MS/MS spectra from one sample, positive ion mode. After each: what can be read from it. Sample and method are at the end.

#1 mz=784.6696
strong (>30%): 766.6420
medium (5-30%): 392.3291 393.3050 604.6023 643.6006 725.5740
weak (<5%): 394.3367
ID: The ion is C46H90NO8+. Much of the strong signal is not assigned to this ion. RT = 1422 s

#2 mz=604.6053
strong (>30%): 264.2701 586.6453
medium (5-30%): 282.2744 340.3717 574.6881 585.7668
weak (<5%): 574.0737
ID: Ion formula probably C40H78NO2+. Much of the strong signal is not assigned to this ion. RT = 1423 s

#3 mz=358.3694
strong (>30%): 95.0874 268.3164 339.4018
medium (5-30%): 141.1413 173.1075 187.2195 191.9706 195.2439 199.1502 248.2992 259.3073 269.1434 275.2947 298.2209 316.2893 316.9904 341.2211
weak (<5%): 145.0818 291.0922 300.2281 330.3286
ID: Ion formula probably C22H48NO2+. This scan alone may not settle the call. RT = 1426 s

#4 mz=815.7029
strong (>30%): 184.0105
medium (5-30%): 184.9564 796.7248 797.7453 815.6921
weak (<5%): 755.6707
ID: The ion is C47H96N2O6P+. This scan alone may not settle the call. RT = 1427 s

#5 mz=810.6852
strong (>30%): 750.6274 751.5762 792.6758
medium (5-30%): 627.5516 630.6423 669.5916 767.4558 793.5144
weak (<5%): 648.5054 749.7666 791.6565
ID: Ion formula probably C48H92NO8+. RT = 1429 s

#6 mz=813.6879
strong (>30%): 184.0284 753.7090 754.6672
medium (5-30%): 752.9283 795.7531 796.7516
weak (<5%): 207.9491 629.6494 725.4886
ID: Ion formula probably C47H94N2O6P+. RT = 1430 s

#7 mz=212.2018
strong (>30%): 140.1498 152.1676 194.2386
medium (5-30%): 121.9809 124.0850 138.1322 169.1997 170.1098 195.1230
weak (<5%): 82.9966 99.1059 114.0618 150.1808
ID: Ion formula probably C13H26NO+. This scan alone may not settle the call. Much of the strong signal is not assigned to this ion. RT = 1432 s

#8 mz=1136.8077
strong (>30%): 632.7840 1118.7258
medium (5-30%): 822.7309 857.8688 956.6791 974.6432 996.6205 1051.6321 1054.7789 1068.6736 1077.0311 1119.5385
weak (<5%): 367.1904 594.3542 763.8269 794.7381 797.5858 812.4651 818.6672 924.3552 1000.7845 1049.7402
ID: Ion formula probably C60H114NO18+. This scan alone may not settle the call. RT = 1433 s

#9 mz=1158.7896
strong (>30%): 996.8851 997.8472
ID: Ion formula probably C60H113NNaO18+. Another ion of the same compound would help confirm this. RT = 1434 s

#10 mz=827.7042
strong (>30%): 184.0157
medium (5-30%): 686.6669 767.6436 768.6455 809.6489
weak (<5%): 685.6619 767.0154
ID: Ion formula probably C48H96N2O6P+. This scan alone may not settle the call. RT = 1434 s

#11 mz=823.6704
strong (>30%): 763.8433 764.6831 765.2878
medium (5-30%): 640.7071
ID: The ion is C46H93N2NaO6P+. This scan alone may not settle the call. Much of the strong signal is not assigned to this ion. RT = 1438 s

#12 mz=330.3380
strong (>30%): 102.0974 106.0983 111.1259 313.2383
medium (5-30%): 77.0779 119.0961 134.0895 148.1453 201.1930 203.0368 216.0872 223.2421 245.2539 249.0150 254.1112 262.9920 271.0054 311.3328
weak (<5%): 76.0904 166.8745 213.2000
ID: Ion formula probably C20H44NO2+. Much of the strong signal is not assigned to this ion. RT = 1439 s

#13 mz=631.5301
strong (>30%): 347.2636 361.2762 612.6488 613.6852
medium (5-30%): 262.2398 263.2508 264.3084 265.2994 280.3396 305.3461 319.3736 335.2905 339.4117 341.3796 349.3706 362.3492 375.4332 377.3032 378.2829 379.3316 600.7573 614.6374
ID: Ion formula probably C38H72NaO5+. Another ion of the same compound would help confirm this. RT = 1440 s

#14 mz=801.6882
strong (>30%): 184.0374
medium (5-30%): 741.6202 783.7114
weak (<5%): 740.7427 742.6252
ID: Ion C46H94N2O6P+, likely [M+H]+ of C46H93N2O6P; structure open. Likely class: Sphingolipids. Confidence 0.87. RT = 1440 s.
Assigned peaks: 184.0374 C4H11NO5P+; 741.6202 C44H86O6P+ loss of C2H8N2

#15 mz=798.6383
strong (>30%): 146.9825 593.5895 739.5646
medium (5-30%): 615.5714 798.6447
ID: Likely the lipid PC O-36:0 (C44H90NO7P, [M+Na]+). Confidence 0.76. RT = 1443 s.
Assigned peaks: 146.9825 C2H5NaO4P+; 593.5895 C39H77O3+; 615.5714 C39H76NaO3+; 739.5646 C41H81NaO7P+ loss of C3H9N; 798.6447 precursor

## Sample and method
Source: Homo sapiens
MS platform: LTQ Orbitrap Velos
Preparation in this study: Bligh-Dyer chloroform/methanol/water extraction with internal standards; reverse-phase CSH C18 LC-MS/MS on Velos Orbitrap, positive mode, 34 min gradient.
Strain: HEK293T
Time: 48 h
Treatment: viral protein orf10 plasmid
Material: cells
Project: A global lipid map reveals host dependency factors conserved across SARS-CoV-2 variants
